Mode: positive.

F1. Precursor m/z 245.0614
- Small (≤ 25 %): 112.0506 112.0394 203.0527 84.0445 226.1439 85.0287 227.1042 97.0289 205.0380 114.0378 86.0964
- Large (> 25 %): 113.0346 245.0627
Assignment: Best ion formula, uncertain: C8H14NaO7+. A better scan would help confirm this. Much of the strong signal is not assigned to this ion. Elutes at 0.4 min.

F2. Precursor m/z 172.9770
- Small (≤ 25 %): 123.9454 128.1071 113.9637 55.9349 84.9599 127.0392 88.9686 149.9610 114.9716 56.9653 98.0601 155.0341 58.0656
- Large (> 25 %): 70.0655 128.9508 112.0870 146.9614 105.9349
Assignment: Reads as iron adduct ion (FeC4H7NO3+). Confidence 0.96. Elutes at 0.4 min.

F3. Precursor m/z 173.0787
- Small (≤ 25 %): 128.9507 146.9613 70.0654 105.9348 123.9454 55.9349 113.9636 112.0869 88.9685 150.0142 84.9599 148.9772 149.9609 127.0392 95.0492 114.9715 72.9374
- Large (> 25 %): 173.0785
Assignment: Small ions: 70.0654 C4H8N+. Often a marker: 70.0654 (proline immonium); isomers are possible. Elutes at 0.4 min.

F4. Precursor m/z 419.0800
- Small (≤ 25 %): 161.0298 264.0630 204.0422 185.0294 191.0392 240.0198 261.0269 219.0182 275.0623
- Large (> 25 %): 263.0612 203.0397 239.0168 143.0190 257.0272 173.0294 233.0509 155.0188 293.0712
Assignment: Neutral losses: C6H10O5 to 257.0272, C6H12O6 to 239.0168. Elutes at 0.3 min.

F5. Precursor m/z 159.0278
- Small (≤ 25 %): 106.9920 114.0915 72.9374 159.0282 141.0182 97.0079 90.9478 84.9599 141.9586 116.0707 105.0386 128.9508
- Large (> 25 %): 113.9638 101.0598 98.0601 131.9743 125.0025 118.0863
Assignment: Best ion formula, uncertain: C6H7O5+. The call may need more than this one scan. Much of the strong signal is not assigned to this ion. Elutes at 0.4 min.

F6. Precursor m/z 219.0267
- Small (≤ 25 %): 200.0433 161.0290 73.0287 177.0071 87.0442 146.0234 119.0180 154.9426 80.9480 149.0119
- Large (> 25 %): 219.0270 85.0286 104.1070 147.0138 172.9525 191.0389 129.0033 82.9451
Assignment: Best ion formula, uncertain: C6H12KO6+. A better scan would help confirm this. Much of the strong signal is not assigned to this ion. Elutes at 0.3 min.

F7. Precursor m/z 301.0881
- Small (≤ 25 %): 89.0599 [C4H9O2+] 103.0392 [C4H7O3+] 85.0286 [C4H5O2+] 97.0285 [C5H5O2+] 133.0857 [C6H13O3+] 96.0445 93.0546 [C3H9O3+] 283.1738 156.0651 126.0549 112.0392 127.0387 [C6H7O3+] 140.0704 57.0340 [C3H5O+] 81.0335 [C5H5O+] 75.0443 [C3H7O2+] 87.0439 [C4H7O2+]
- Large (> 25 %): 301.0886 [precursor]
Assignment: Composition C11H18NaO8+; not identified further. A better scan would help confirm this. Confidence 0.90. Elutes at 0.4 min.

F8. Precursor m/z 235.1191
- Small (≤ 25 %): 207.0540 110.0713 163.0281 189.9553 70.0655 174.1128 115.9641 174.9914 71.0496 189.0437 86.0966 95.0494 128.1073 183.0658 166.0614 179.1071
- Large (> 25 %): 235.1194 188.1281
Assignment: Composition C11H15N4O2+; not identified further. A better scan would help confirm this. Elutes at 0.4 min.

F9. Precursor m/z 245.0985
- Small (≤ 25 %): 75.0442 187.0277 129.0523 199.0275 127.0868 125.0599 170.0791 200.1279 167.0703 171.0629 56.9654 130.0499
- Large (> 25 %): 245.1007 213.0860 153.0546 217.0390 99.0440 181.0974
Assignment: Best ion formula, uncertain: C9H18NaO6+. A better scan would help confirm this. Elutes at 0.5 min.

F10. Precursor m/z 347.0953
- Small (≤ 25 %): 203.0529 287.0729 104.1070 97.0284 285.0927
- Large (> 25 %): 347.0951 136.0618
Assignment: Best ion formula, uncertain: C12H20NaO10+. A better scan would help confirm this. Elutes at 0.4 min.

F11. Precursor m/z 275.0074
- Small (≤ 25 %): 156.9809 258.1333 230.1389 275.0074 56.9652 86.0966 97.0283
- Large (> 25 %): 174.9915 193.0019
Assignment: Likely metal adduct ion. A better scan would help confirm this. Confidence 0.87. Elutes at 0.4 min.

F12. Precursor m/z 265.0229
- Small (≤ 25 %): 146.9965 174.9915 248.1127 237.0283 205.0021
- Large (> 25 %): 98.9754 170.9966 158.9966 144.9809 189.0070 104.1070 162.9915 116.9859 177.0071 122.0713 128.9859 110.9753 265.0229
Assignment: Reads as calcium adduct ion (CaC7H13O8+). Confidence 0.97. Elutes at 0.3 min.

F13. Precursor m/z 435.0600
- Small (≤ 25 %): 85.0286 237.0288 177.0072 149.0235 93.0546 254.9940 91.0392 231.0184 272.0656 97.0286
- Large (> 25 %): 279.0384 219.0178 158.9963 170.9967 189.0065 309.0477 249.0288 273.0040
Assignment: Likely metal adduct ion. Confidence 0.52. Elutes at 0.3 min.

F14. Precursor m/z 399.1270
- Small (≤ 25 %): 237.0739 [C10H14NaO5+] 89.0598 [C4H9O2+] 211.0947 [C9H16NaO4+] 140.0681 73.0286 [C3H5O2+] 111.0441 [C6H7O2+] 71.0858 [C5H11+] 85.1014 [C6H13+] 173.0121 133.0858 [C6H13O3+] 225.0728 [C9H14NaO5+] 129.0549 [C6H9O3+] 173.0445 [C7H9O5+] 165.0525 [C7H10NaO3+] 101.0597 [C5H9O2+] 157.8234 257.8918
- Large (> 25 %): 399.1273 [precursor]
Assignment: Best ion formula, uncertain: C16H24NaO10+. Confidence 0.51. Elutes at 0.5 min.

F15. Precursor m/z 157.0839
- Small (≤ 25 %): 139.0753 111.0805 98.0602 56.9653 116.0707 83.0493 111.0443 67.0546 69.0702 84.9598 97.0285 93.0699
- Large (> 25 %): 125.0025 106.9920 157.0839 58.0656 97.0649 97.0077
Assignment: Best ion formula, uncertain: C6H14NaO3+. A better scan would help confirm this. Much of the strong signal is not assigned to this ion. Elutes at 0.4 min.

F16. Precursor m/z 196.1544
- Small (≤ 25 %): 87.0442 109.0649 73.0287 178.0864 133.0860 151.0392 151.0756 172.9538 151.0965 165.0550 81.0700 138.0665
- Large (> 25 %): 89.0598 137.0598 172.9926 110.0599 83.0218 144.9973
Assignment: Best ion formula, uncertain: C8H22NO4+. Elutes at 0.4 min.

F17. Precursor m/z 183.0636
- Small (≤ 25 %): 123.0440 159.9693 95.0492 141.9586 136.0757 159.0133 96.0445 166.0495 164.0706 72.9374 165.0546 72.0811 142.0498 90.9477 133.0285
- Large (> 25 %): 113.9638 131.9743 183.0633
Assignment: Best ion formula, uncertain: C7H12NaO4+. This ion alone may not settle the call. Much of the strong signal is not assigned to this ion. Elutes at 0.4 min.

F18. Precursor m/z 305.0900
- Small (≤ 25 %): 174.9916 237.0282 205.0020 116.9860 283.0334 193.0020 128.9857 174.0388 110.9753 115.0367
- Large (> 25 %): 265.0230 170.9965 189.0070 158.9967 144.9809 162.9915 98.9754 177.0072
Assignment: Neutral losses: C5H8 to 237.0282. Elutes at 0.3 min.

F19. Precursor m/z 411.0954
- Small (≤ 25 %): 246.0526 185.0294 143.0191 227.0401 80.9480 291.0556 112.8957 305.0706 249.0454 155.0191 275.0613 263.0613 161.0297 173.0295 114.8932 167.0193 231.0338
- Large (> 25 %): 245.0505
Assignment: Candidate ion formulas, none certain: C15H25O9P2+ 0.30. Elutes at 0.3 min.

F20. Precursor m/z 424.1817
- Small (≤ 25 %): 291.0750 [C14H13NO6+•] 149.0601 [C9H9O2+] 228.0954 193.0022 85.0285 [C4H5O2+] 168.0744 178.0576 210.0840 174.9911
- Large (> 25 %): 167.0703 [C9H11O3+] 227.0914 [C11H15O5+] 177.0547 [C10H9O3+] 209.0809 [C11H13O4+]
Assignment: [M+NH4]+ of C17H26O11; a weak lead is COc1cc(C(O)C(CO)OC2OC(CO)C(O)C(O)C2O)cc(OC)c1O or something close to it. Confidence 0.51. Elutes at 0.4 min.
Candidates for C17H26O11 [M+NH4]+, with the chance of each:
  0.15 COc1cc(C(O)C(O)CO)cc(OC)c1OC1OC(CO)C(O)C(O)C1O
  0.13 COc1cc(C(O)C(CO)OC2OC(CO)C(O)C(O)C2O)cc(OC)c1O
  0.12 COc1cc(C(OC2OC(CO)C(O)C(O)C2O)C(O)CO)cc(OC)c1O
  0.03 COc1cc(C(O)C(O)COC2OC(CO)C(O)C(O)C2O)cc(OC)c1O
  0.57 none of these

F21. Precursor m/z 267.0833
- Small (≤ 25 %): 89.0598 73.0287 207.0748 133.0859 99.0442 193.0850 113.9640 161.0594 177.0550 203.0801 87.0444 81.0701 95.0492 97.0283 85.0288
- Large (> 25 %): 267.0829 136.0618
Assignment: Best ion formula, uncertain: C11H16NaO6+. A better scan would help confirm this. Elutes at 0.4 min.

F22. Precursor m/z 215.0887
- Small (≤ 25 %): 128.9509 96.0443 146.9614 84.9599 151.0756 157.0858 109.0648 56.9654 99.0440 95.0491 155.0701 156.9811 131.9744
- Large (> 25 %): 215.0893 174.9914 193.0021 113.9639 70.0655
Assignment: Unassigned. Elutes at 0.4 min.

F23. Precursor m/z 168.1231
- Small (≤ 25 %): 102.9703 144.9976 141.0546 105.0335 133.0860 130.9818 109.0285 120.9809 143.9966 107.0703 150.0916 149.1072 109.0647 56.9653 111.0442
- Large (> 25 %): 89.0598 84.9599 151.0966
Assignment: Tentatively Triethylene glycol, OCCOCCOCCO (C6H14O4, [M+NH4]+). Elutes at 0.4 min.

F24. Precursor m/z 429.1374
- Small (≤ 25 %): 267.0836 [C11H16NaO6+] 205.0476 [C9H10NaO4+] 185.0420 [C6H10NaO5+] 136.0618 266.0760 [C11H15NaO6+•] 97.0282 [C5H5O2+] 268.0884 159.0279 [C6H7O5+] 85.0288 [C4H5O2+] 337.0916 368.0338
- Large (> 25 %): 429.1371 [precursor]
Assignment: [M+Na]+ of C17H26O11; a weak lead is COc1cc(C(O)C(O)CO)cc(OC)c1OC1OC(CO)C(O)C(O)C1O or something close to it. Class: Organooxygen compounds. Confidence 0.68. Elutes at 0.4 min.
Candidates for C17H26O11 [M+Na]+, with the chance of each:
  0.68 COc1cc(C(O)C(O)CO)cc(OC)c1OC1OC(CO)C(O)C(O)C1O
  0.32 none of these

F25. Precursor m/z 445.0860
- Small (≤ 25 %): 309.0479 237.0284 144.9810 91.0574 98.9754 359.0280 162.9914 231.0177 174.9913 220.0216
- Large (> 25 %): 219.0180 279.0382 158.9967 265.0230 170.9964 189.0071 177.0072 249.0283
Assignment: Neutral losses: C6H12O6 to 265.0230. Elutes at 0.3 min.

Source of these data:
Organism or sample type: Homo sapiens
Instrument: Q Exactive
Time: day 8
Extract: ethanol-water (9:1)
Material: oral cavity swab
Method: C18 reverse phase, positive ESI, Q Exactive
